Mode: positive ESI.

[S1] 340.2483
79.054 / 5 C6H7+; 81.070 / 8 C6H9+; 83.086 / 5 C6H11+; 93.070 / 6 C7H9+; 95.086 / 5 C7H11+;
97.101 / 13 C7H13+; 107.085 / 8 C8H11+; 119.086 / 5 C9H11+; 125.096 / 14 C8H13O+; 131.085 / 4 C10H11+;
135.080 / 4 C9H11O+; 145.101 / 4 C11H13+; 203.127 / 4 C10H19O4+; 223.133 / 8 C13H19O3+; 273.184 / 7 C18H25O2+ (CH9NO2 lost);
291.195 / 100 C18H27O3+ (CH7NO lost); 292.198 / 24; 305.210 / 9 C19H29O3+ (H2O + NH3 lost)
Interpretation: Tentatively the lipid FA 18:4;O2 methyl ester (C19H30O4, [M+NH4]+). (p = 0.56). Retention 320 s.

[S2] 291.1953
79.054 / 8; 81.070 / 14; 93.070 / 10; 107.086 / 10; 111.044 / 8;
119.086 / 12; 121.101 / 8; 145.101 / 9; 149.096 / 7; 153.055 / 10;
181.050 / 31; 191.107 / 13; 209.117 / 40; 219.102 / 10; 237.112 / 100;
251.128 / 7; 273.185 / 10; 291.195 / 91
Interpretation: The ion is C18H27O3+. Retention 317 s.

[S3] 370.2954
81.070 / 45 C6H9+; 93.070 / 40 C7H9+; 95.086 / 39 C7H11+; 107.086 / 35 C8H11+; 109.101 / 32 C8H13+;
119.086 / 33 C9H11+; 121.101 / 47 C9H13+; 131.085 / 28 C10H11+; 133.101 / 40 C10H13+; 135.117 / 47 C10H15+;
145.101 / 28 C11H13+; 159.117 / 27 C12H15+; 227.180 / 43; 245.190 / 37; 273.185 / 100;
277.216 / 75 C18H29O2+ (C3H11NO2 lost); 305.210 / 71; 323.222 / 36
Interpretation: The ion is C21H40NO4+. (p = 0.95). Retention 314 s.

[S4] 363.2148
90.977 / 1; 105.070 / 2 C8H9+; 122.098 / 1; 137.057 / 4 C6H10NaO2+; 149.025 / 1;
235.130 / 3 C12H20NaO3+; 249.147 / 3 C13H22NaO3+; 344.224 / 2; 363.214 / 100 C19H32NaO5+ (precursor)
Interpretation: Likely formula C19H32O5 ([M+Na]+, ion C19H32NaO5+). (p = 0.73). Retention 285 s.

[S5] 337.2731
79.054 / 13 C6H7+; 81.070 / 74 C6H9+; 83.086 / 24 C6H11+; 91.054 / 11 C7H7+; 93.070 / 23 C7H9+;
95.086 / 61 C7H11+; 97.101 / 17 C7H13+; 105.070 / 10 C8H9+; 107.086 / 15 C8H11+; 109.101 / 30 C8H13+;
119.086 / 13 C9H11+; 121.101 / 14 C9H13+; 123.117 / 13 C9H15+; 133.101 / 15 C10H13+; 135.118 / 8;
147.117 / 8 C11H15+; 227.053 / 42; 337.273 / 100 C21H37O3+ (precursor)
Interpretation: Best ion formula, uncertain: C21H37O3+. A better scan would help confirm this. (p = 0.83). Retention 292 s.

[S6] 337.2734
79.054 / 16 C6H7+; 81.070 / 63 C6H9+; 83.086 / 25 C6H11+; 91.054 / 11 C7H7+; 93.070 / 23 C7H9+;
95.086 / 61 C7H11+; 97.101 / 17 C7H13+; 105.070 / 11 C8H9+; 107.086 / 18 C8H11+; 109.065 / 10 C7H9O+;
109.101 / 32 C8H13+; 119.086 / 12 C9H11+; 121.101 / 17 C9H13+; 123.117 / 15 C9H15+; 133.101 / 16 C10H13+;
135.080 / 9 C9H11O+; 135.117 / 11 C10H15+; 337.273 / 100 C21H37O3+ (precursor)
Interpretation: Tentatively the lipid MG 18:2 (C21H38O4, [M+H-H2O]+). (p = 0.58). Retention 322 s.

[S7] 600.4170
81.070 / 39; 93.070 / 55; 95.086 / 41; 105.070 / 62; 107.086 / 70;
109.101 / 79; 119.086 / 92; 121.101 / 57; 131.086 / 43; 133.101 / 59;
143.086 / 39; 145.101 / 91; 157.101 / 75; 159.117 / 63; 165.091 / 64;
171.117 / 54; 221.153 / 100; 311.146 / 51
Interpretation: By mass alone: 171.117 C13H15+, 159.117 C12H15+, 157.101 C12H13+, 145.101 C11H13+, 143.086 C11H11+, 133.101 C10H13+, 131.086 C10H11+, 121.101 C9H13+, 119.086 C9H11+, 109.101 C8H13+, 107.086 C8H11+, 105.070 C8H9+, 95.086 C7H11+, 93.070 C7H9+, 81.070 C6H9+. Retention 343 s.

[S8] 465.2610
81.070 / 9 C6H9+; 83.086 / 22 C6H11+; 85.101 / 5 C6H13+; 93.070 / 4 C7H9+; 95.086 / 9 C7H11+;
97.101 / 21 C7H13+; 98.984 / 29 H4O4P+; 109.101 / 5 C8H13+; 111.117 / 6 C8H15+; 121.101 / 9 C9H13+;
135.117 / 6 C10H15+; 137.000 / 8 C3H6O4P+; 155.010 / 79 C3H8O5P+; 237.221 / 9 C16H29O+; 311.257 / 100 C19H35O3+;
312.261 / 25; 313.273 / 23 C19H37O3+; 447.251 / 15 C22H40O7P+ (H2O lost)
Interpretation: Best ion formula, uncertain: C22H42O8P+. (p = 0.81). Retention 309 s.

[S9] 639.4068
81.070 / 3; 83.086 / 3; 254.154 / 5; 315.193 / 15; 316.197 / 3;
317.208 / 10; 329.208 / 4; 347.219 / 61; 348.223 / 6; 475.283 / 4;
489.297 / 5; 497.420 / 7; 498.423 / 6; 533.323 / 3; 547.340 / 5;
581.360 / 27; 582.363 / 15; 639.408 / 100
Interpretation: By mass alone: 83.086 C6H11+, 81.070 C6H9+. Retention 334 s.

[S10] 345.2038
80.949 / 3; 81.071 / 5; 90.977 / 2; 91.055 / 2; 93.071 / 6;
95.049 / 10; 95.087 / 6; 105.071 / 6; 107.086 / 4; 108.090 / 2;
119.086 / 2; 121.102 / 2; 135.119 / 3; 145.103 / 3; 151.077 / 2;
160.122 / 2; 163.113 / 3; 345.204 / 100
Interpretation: The ion is C19H30NaO4+. A better scan would help confirm this. Retention 296 s.

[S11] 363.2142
81.071 / 1 C6H9+; 90.978 / 1; 95.086 / 1 C7H11+; 121.102 / 1 C9H13+; 123.118 / 1 C9H15+;
137.059 / 1 C8H9O2+; 149.025 / 2; 235.133 / 1 C14H19O3+; 249.149 / 1 C15H21O3+; 265.141 / 4 C13H22NaO4+ (C6H10O lost);
279.125 / 2; 294.147 / 2; 363.214 / 100 C19H32NaO5+ (precursor)
Interpretation: Likely formula C19H32O5 ([M+Na]+, ion C19H32NaO5+). (p = 0.72). Retention 292 s.

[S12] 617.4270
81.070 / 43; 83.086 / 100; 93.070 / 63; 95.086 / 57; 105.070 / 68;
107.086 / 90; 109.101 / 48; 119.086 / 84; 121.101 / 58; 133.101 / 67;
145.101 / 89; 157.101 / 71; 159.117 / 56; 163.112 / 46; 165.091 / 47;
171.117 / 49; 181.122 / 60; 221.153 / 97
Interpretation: Tentative formulas, best first: C33H61O10+ (100% of fragment height). If right, neutral C33H60O10, [M+H]+. If C33H61O10+: assigned ions: 221.153 C14H21O2+, 181.122 C11H17O2+, 171.117 C13H15+, 165.091 C10H13O2+, 163.112 C11H15O+, 159.117 C12H15+, 157.101 C12H13+, 145.101 C11H13+, 133.101 C10H13+, 121.101 C9H13+, 119.086 C9H11+, 109.101 C8H13+, 107.086 C8H11+, 105.070 C8H9+, 95.086 C7H11+, 93.070 C7H9+, 83.086 C6H11+, 81.070 C6H9+. Retention 334 s.

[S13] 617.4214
83.086 / 49 C6H11+; 93.070 / 25 C7H9+; 95.086 / 24 C7H11+; 97.065 / 20 C6H9O+; 105.070 / 25 C8H9+;
107.086 / 41 C8H11+; 119.086 / 36 C9H11+; 121.101 / 25 C9H13+; 133.101 / 25 C10H13+; 145.101 / 40 C11H13+;
147.080 / 20 C10H11O+; 157.101 / 28 C12H13+; 159.117 / 21 C12H15+; 165.091 / 54 C10H13O2+; 171.117 / 19 C13H15+;
181.125 / 28; 203.143 / 22 C14H19O+; 221.153 / 100 C14H21O2+
Interpretation: Likely formula C40H56O5 ([M+H]+, ion C40H57O5+). Class: Prenol lipids. (p = 0.88). Retention 339 s.

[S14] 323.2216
79.054 / 45 C6H7+; 81.070 / 96 C6H9+; 91.054 / 36 C7H7+; 93.070 / 67 C7H9+; 95.086 / 49 C7H11+;
105.070 / 48 C8H9+; 107.085 / 68 C8H11+; 109.101 / 37 C8H13+; 119.085 / 35 C9H11+; 123.080 / 46 C8H11O+;
125.096 / 36 C8H13O+; 133.101 / 45 C10H13+; 145.103 / 45; 147.117 / 47 C11H15+; 171.117 / 66 C13H15+;
189.127 / 78 C13H17O+; 273.185 / 49 C18H25O2+ (CH6O2 lost); 291.195 / 100 C18H27O3+ (CH4O lost)
Interpretation: Tentatively the lipid FA 18:4;O2 methyl ester (C19H30O4, [M+H]+). (p = 0.50). Retention 299 s.

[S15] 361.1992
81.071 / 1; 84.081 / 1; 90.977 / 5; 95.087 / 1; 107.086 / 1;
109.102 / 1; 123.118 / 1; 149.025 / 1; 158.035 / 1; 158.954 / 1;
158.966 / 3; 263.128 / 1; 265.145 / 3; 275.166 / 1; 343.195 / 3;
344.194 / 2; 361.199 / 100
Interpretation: Best ion formula, uncertain: C19H30NaO5+. This ion alone may not settle the call. Retention 296 s.

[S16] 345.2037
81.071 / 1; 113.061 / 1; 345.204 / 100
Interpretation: The ion is C19H30NaO4+. A better scan would help confirm this. Retention 319 s.

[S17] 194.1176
81.070 / 2; 93.070 / 2; 95.049 / 33 C6H7O+ (C5H9NO lost); 107.049 / 5 C7H7O+ (C4H9NO lost); 107.086 / 1;
113.964 / 12; 121.028 / 3 C7H5O2+ (C4H11N lost); 123.080 / 5 C8H11O+ (C3H5NO lost); 131.974 / 6; 135.044 / 55 C8H7O2+ (C3H9N lost);
136.047 / 6; 149.060 / 11 C9H9O2+ (C2H7N lost); 150.055 / 7 C8H8NO2+ (C3H8 lost); 166.049 / 2; 167.070 / 46;
168.074 / 3; 178.050 / 9; 194.118 / 100 C11H16NO2+ (precursor)
Interpretation: Likely formula C11H15NO2 ([M+H]+, ion C11H16NO2+). (p = 0.76). Retention 294 s.

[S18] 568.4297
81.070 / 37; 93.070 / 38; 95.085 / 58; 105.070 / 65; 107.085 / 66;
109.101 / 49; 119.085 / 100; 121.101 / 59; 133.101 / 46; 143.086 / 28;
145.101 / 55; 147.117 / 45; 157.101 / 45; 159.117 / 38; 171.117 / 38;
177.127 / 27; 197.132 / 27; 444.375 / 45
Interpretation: By mass alone: 171.117 C13H15+, 159.117 C12H15+, 157.101 C12H13+, 147.117 C11H15+, 145.101 C11H13+, 143.086 C11H11+, 133.101 C10H13+, 121.101 C9H13+, 119.085 C9H11+, 109.101 C8H13+, 107.085 C8H11+, 105.070 C8H9+, 95.085 C7H11+, 93.070 C7H9+, 81.070 C6H9+. Retention 339 s.

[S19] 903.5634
465.228 / 15; 493.262 / 14; 503.244 / 61; 504.247 / 24; 521.255 / 31;
537.249 / 74 C32H33N4O4+; 538.256 / 100 C29H36N3O7+; 539.260 / 31; 547.235 / 16; 565.245 / 59 C33H33N4O5+;
566.248 / 24; 581.275 / 16 C34H37N4O5+; 607.255 / 29 C35H35N4O6+; 625.266 / 82 C35H37N4O7+; 626.269 / 37;
885.554 / 23 C55H73N4O6+ (H2O lost); 886.556 / 19; 903.562 / 30 C55H75N4O7+ (precursor)
Interpretation: Best ion formula, uncertain: C55H75N4O7+. A better scan would help confirm this. (p = 0.80). Retention 343 s.
Ranked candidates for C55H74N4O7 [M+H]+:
  C=Cc1c(C)c2cc3nc(c4c5nc(cc6[nH]c(cc1[nH]2)c(C)c6CC)C(C)=C5C(=O)OC4(O)C(=O)OC)C(CCC(=O)OCC=C(C)CCCC(C)CCCC(C)CCCC(C)C)C3C (0.10)
  something else (0.90)

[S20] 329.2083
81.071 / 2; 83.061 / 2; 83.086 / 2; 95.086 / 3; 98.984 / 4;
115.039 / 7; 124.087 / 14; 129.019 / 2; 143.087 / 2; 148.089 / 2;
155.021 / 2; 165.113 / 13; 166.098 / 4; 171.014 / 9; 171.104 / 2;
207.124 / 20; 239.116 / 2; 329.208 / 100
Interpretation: The ion is C19H30NaO3+. This ion alone may not settle the call. Retention 330 s.

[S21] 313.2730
81.070 / 19 C6H9+; 83.086 / 17 C6H11+; 85.101 / 27 C6H13+; 89.060 / 6; 95.086 / 30 C7H11+;
96.089 / 3; 97.101 / 10 C7H13+; 103.075 / 4 C5H11O2+; 109.101 / 16 C8H13+; 111.117 / 3 C8H15+;
117.092 / 2; 121.101 / 2 C9H13+; 123.117 / 7 C9H15+; 137.134 / 3; 239.237 / 5 C16H31O+ (C3H6O2 lost);
257.247 / 9 C16H33O2+ (C3H4O lost); 258.254 / 2; 313.273 / 100 C19H37O3+ (precursor)
Interpretation: Probably MG 16:0, C19H38O4, as [M+H-H2O]+. (p = 0.71). Retention 327 s.

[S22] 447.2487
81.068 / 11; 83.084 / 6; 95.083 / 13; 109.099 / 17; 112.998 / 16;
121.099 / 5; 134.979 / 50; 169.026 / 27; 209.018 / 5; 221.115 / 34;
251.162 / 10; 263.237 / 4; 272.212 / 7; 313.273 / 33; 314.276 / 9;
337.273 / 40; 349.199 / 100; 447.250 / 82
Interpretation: The ion is C20H41NaO7P+. A better scan would help confirm this. Retention 333 s.

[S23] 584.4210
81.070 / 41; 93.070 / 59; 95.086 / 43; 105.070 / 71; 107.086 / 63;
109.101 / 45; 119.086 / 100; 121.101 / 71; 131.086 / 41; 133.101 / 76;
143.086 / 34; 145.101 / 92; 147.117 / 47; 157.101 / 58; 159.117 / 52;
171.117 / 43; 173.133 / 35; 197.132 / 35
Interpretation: By mass alone: 173.133 C13H17+, 171.117 C13H15+, 159.117 C12H15+, 157.101 C12H13+, 147.117 C11H15+, 145.101 C11H13+, 143.086 C11H11+, 133.101 C10H13+, 131.086 C10H11+, 121.101 C9H13+, 119.086 C9H11+, 109.101 C8H13+, 107.086 C8H11+, 105.070 C8H9+, 95.086 C7H11+, 93.070 C7H9+, 81.070 C6H9+. Tentative formulas, best first: C38H54N3O2+ (100% of fragment height). Retention 345 s.

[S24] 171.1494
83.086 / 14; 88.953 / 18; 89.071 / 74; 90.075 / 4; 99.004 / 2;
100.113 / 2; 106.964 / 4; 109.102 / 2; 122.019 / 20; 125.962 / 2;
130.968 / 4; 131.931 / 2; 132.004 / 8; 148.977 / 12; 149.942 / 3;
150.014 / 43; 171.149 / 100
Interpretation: Best ion formula, uncertain: C9H19N2O+. A better scan would help confirm this. Retention 285 s.

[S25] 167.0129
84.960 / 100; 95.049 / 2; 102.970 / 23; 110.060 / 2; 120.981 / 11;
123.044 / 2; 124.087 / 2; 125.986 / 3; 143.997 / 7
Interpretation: Reads as inorganic or metal-containing ion. (p = 0.80). Retention 290 s.

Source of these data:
Source: Zea mays with Bacillus subtilis
Acquired on: Q-Exactive
Preparation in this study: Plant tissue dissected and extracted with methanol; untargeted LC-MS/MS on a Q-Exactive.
Treatment: Bacillus subtilis inoculation
Material: corn plant tissue
Extract: methanol
Data set: Corn-Bacillus Interaction V
Tags: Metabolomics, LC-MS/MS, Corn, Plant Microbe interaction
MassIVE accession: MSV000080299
